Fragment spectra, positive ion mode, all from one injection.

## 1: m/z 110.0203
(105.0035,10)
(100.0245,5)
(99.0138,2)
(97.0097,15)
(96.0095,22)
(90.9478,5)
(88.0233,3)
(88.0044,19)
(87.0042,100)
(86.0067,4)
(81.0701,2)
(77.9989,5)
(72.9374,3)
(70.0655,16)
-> Reads as magnesium adduct ion (MgC2H4N3O+). RT = 4.9 min

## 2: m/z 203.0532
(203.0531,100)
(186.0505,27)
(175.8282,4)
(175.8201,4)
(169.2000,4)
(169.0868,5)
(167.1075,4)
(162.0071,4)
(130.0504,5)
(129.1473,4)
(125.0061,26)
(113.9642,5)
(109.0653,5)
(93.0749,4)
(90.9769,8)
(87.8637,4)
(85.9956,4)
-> Composition C12H11OS+; not identified further. A better scan would help confirm this. RT = 4.8 min

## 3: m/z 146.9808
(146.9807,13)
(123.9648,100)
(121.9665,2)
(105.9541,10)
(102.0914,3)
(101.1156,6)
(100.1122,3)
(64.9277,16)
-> Likely inorganic or metal-containing ion. RT = 4.8 min

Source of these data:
Organism or sample type: Rattus norvegicus
Mass spectrometer: Q Exactive
Sex: female
Dataset: Nicotine Feeding Response Metabolomics
